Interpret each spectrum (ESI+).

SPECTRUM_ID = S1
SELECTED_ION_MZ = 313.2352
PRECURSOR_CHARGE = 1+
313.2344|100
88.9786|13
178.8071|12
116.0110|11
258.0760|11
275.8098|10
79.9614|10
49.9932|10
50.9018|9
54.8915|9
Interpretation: The ion is C16H34NaO4+. Another ion of the same compound would help confirm this. Elutes at 8.8 min. Energy setting: 35.

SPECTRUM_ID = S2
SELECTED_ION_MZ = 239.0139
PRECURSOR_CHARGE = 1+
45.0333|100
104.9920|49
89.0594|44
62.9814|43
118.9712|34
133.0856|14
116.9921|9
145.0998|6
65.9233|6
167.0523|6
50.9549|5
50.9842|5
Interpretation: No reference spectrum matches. Candidate ion formulas, none certain: C7H12O5PS+, score 0.12. Neutral losses: C6H8O6 to 62.9814. Elutes at 8.9 min. Energy setting: 35.

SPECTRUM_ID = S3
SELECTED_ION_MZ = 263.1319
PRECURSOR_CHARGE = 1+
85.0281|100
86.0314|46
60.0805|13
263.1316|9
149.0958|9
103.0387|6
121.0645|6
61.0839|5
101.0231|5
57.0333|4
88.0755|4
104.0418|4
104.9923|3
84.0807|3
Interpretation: Tentatively the lipid CAR 4:1;O2 (C11H19NO6, [M+H]+). The selected precursor is its M+1 isotope peak. Elutes at 8.9 min. Energy setting: 35.

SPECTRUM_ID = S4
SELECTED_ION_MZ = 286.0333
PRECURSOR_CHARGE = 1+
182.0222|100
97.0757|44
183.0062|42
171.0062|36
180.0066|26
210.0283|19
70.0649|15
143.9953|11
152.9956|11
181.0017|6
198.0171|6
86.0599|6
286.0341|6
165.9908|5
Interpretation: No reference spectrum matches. Formula: undetermined. By mass alone: 86.0599 C4H8NO+, 70.0649 C4H8N+. Elutes at 8.9 min. Energy setting: 35.

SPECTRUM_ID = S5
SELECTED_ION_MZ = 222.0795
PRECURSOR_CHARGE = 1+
98.9750|100 "H3O4S+"
85.0281|37 "C4H5O2+"
116.9856|36
145.0492|15 "C6H9O4+"
56.9645|14
140.0015|9
134.9961|8
57.0333|6 "C3H5O+"
99.0436|4 "C5H7O2+"
158.0121|3
127.0385|2
135.0436|2
Interpretation: Ion formula probably C8H16NO4S+. This spectrum alone may not be enough to confirm it. Elutes at 8.9 min. Energy setting: 35.

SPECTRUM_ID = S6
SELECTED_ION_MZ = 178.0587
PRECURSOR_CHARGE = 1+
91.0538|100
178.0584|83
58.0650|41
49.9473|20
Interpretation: The ion is C6H9N3NaO2+. This scan alone may not settle the call. Elutes at 8.9 min. Energy setting: 35.

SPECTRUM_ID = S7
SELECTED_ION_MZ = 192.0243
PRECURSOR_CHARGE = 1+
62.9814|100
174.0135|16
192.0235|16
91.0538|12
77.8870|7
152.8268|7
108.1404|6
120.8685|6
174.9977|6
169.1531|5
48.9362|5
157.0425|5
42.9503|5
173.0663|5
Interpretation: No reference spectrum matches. Formula: undetermined. Neutral losses: H2O to 174.0135, C5H7NO3 to 62.9814. Elutes at 8.9 min. Energy setting: 35.

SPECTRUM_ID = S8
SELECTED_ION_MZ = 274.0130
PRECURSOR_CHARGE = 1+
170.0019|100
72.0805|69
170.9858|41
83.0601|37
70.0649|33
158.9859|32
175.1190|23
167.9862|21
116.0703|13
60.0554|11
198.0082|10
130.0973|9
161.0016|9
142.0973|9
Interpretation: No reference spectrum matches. Formula: undetermined. By mass alone: 83.0601 C4H7N2+, 72.0805 C4H10N+, 70.0649 C4H8N+. Elutes at 9.0 min. Energy setting: 35.

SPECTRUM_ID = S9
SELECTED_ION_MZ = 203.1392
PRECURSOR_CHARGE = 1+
70.0649|100 "C4H8N+"
71.0601|37 "C3H7N2+"
116.0703|21 "C5H10NO2+"
88.0867|21
46.0649|18 "C2H8N+"
84.0805|15 "C5H10N+"
72.0805|5 "C4H10N+"
115.0863|4 "C5H11N2O+"
158.1285|4
133.0969|3
172.1078|3
Interpretation: Likely formula C9H18N2O3 ([M+H]+, ion C9H19N2O3+). Likely class: Carboxylic acids and derivatives. The spectrum may be mixed. Elutes at 9.0 min. Energy setting: 35.

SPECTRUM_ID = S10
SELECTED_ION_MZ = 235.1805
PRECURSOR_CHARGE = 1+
86.0961|100 "C5H12N+"
58.0649|4 "C3H8N+"
Interpretation: Likely formula C14H22N2O ([M+H]+, ion C14H23N2O+). Elutes at 9.0 min. Energy setting: 35.

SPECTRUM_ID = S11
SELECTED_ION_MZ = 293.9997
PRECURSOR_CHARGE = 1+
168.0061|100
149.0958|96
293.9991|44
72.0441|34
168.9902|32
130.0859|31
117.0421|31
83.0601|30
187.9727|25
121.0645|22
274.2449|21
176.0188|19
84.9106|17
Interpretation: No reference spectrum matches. Formula: undetermined. By mass alone: 83.0601 C4H7N2+, 72.0441 C3H6NO+. Elutes at 9.0 min. Energy setting: 35.

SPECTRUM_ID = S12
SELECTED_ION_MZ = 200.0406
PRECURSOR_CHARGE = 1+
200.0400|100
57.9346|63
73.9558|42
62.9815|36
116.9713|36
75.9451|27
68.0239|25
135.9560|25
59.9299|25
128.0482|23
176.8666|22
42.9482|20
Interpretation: Reads as inorganic or metal-containing ion. Elutes at 9.0 min. Energy setting: 35.

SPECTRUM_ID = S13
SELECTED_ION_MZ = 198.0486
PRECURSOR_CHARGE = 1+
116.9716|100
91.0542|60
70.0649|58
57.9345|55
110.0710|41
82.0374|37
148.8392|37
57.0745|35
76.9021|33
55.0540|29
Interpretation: The ion is C5H9N3NaO4+. Another ion of the same compound would help confirm this. Much of the strong signal is not assigned to this ion. Elutes at 9.0 min. Energy setting: 35.

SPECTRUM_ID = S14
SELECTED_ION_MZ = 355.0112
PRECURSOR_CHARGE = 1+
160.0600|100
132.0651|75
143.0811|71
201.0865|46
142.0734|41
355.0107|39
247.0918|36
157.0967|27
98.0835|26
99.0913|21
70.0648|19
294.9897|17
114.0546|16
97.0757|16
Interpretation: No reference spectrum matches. Formula: undetermined. Neutral losses: C2H4O2 to 294.9897. By mass alone: 143.0811 C6H11N2O2+, 132.0651 C5H10NO3+, 114.0546 C5H8NO2+, 99.0913 C5H11N2+, 97.0757 C5H9N2+, 70.0648 C4H8N+. Elutes at 9.0 min. Energy setting: 35.

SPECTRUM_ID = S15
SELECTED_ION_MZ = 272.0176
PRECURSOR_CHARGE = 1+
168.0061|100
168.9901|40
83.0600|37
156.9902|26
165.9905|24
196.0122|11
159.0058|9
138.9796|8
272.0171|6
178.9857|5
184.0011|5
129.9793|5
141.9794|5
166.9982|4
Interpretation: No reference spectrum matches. Formula: undetermined. Elutes at 9.0 min. Energy setting: 35.

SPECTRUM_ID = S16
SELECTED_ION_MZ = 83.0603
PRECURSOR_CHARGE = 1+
42.0336|100 "C2H4N+"
83.0600|15 "C4H7N2+ precursor"
56.0492|3
Interpretation: The ion is C4H7N2+. Elutes at 9.0 min. Energy setting: 35.

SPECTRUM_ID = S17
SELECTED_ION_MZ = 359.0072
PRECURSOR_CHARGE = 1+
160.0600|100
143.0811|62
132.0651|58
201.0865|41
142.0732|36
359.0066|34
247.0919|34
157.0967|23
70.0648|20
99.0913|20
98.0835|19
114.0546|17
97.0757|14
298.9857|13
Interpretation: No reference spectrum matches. Formula: undetermined. Neutral losses: C2H4O2 to 298.9857. By mass alone: 157.0967 C7H13N2O2+, 143.0811 C6H11N2O2+, 132.0651 C5H10NO3+, 114.0546 C5H8NO2+, 99.0913 C5H11N2+, 97.0757 C5H9N2+, 70.0648 C4H8N+. Elutes at 9.0 min. Energy setting: 35.

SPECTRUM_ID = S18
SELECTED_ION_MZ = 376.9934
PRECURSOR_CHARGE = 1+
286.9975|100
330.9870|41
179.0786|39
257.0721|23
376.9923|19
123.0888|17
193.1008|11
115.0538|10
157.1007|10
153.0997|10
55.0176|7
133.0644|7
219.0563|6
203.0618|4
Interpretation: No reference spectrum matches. Formula: undetermined. Neutral losses: CH2O2 to 330.9870. By mass alone: 157.1007 C12H13+, 115.0538 C9H7+, 55.0176 C3H3O+. Elutes at 9.1 min. Energy setting: 35.

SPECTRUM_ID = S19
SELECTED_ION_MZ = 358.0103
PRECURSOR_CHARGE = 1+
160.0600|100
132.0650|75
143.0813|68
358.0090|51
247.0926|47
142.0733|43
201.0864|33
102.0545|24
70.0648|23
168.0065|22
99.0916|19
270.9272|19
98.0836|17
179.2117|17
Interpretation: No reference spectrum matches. Candidate ion formulas, none certain: C8H13N3O9PS+, score 0.13. By mass alone: 143.0813 C6H11N2O2+, 132.0650 C5H10NO3+, 102.0545 C4H8NO2+, 99.0916 C5H11N2+, 70.0648 C4H8N+. Elutes at 9.1 min. Energy setting: 35.

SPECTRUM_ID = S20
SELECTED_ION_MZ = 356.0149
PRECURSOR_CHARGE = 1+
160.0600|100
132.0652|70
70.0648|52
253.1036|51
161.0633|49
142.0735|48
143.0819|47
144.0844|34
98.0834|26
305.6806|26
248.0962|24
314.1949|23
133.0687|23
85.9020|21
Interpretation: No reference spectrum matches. Formula: undetermined. By mass alone: 132.0652 C5H10NO3+, 70.0648 C4H8N+. Elutes at 9.1 min. Energy setting: 35.

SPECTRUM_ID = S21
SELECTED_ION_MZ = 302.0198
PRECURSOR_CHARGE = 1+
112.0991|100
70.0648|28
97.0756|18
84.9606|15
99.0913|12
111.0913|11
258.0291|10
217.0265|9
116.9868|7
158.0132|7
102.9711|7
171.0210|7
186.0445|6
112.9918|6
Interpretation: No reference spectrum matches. Formula: undetermined. By mass alone: 99.0913 C5H11N2+, 97.0756 C5H9N2+, 70.0648 C4H8N+. Elutes at 9.1 min. Energy setting: 35.

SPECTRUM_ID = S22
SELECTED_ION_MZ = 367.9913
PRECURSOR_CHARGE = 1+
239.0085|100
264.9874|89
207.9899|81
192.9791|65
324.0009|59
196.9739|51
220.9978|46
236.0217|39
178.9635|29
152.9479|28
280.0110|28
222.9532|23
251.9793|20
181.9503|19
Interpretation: Probably not a sample metabolite as such: iron adduct ion, FeC9H14NO11+. Elutes at 9.1 min. Energy setting: 35.

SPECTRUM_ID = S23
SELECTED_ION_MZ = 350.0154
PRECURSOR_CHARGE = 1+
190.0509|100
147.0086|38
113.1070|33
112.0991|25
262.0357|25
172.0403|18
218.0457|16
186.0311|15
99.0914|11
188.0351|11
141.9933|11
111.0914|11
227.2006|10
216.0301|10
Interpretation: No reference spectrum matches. Formula: undetermined. By mass alone: 113.1070 C6H13N2+, 111.0914 C6H11N2+, 99.0914 C5H11N2+. Elutes at 9.1 min. Energy setting: 35.

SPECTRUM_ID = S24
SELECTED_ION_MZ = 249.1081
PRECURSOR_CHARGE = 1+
84.0440|100 "C4H6NO+"
74.0597|73 "C3H8NO+"
120.0651|73 "C4H10NO3+"
102.0545|49 "C4H8NO2+"
56.0492|39 "C3H6N+"
130.0494|10 "C5H8NO3+"
102.0910|10 "C5H12NO+"
148.0751|9
86.0962|6 "C5H12N+"
121.0641|6 "C8H9O+"
203.0256|5
71.8949|5
98.9056|5
Interpretation: Tentatively gamma-glutamylthreonine, CC(O)C(NC(=O)CCC(N)C(=O)O)C(=O)O (C9H16N2O6, [M+H]+). Likely class: Carboxylic acids and derivatives. Elutes at 9.1 min. Energy setting: 35.
Chance of each structure for C9H16N2O6 [M+H]+: gamma-glutamylthreonine, CC(O)C(NC(=O)CCC(N)C(=O)O)C(=O)O (57%) | not listed (43%)

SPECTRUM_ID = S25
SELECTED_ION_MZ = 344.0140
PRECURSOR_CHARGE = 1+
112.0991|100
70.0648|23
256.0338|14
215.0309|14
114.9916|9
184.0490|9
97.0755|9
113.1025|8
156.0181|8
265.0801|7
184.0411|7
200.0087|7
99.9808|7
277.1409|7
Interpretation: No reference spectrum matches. Formula: undetermined. By mass alone: 97.0755 C5H9N2+, 70.0648 C4H8N+. Elutes at 9.1 min. Energy setting: 35.

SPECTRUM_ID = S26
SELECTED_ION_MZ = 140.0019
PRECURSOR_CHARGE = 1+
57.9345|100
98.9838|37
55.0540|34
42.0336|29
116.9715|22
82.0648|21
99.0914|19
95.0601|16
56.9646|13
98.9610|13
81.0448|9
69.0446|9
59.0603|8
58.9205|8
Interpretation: Reads as inorganic or metal-containing ion. This scan alone may not settle the call. Elutes at 9.1 min. Energy setting: 35.

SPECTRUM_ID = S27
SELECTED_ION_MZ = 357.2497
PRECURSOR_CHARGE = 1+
84.0804|100 "C5H10N+"
70.0648|89 "C4H8N+"
357.2494|50 "C17H33N4O4+ precursor"
72.0804|41 "C4H10N+"
142.0858|36 "C7H12NO2+"
124.0752|31 "C7H10NO+"
160.0599|21 "C6H10NO4+"
229.1544|20 "C11H21N2O3+"
152.0703|11 "C8H10NO2+"
98.9751|11
132.0651|11 "C5H10NO3+"
170.0806|9 "C8H12NO3+"
201.0867|9 "C8H13N2O4+"
58.0650|8 "C3H8N+"
Interpretation: Likely formula C17H32N4O4 ([M+H]+, ion C17H33N4O4+). This spectrum alone may not be enough to confirm it. Elutes at 9.1 min. Energy setting: 35.

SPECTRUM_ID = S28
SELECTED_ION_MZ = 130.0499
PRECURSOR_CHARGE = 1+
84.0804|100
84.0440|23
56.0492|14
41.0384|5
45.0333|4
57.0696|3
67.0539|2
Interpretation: Likely formula C5H7NO3 ([M+H]+, ion C5H8NO3+). Much of the strong signal is not assigned to this ion. The spectrum may be mixed. Elutes at 9.1 min. Energy setting: 35.

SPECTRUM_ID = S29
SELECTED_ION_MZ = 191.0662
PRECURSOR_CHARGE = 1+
70.0284|100 "C3H4NO+"
74.0233|79 "C2H4NO2+"
76.0390|64 "C2H6NO2+"
46.0285|18 "CH4NO+"
43.0177|16 "C2H3O+"
88.0389|15 "C3H6NO2+"
44.0493|15 "C2H6N+"
145.0603|10 "C5H9N2O3+"
110.0231|7 "C5H4NO2+"
84.0806|3
99.9929|2
Interpretation: Tentatively H-ASP(GLY-OH)-OH, NC(CC(=O)NCC(=O)O)C(=O)O (C6H10N2O5, [M+H]+). Likely class: Carboxylic acids and derivatives. Elutes at 9.2 min. Energy setting: 35.
Chance of each structure for C6H10N2O5 [M+H]+: H-ASP(GLY-OH)-OH, NC(CC(=O)NCC(=O)O)C(=O)O (56%) | NC(CC(=O)O)C(=O)NCC(=O)O (8%) | not listed (36%)

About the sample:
Organism or sample type: Homo sapiens
MS platform: Thermo Orbitrap Fusion Lumos Tribrid
This injection: time: day 28 after CAR T infusion; treatment: CD19 CAR T cell therapy; clinical group: leukemia, short-term responder to CD19 CAR T therapy; method: HILIC positive; material: bone marrow serum; outcome: Short term responders
Project: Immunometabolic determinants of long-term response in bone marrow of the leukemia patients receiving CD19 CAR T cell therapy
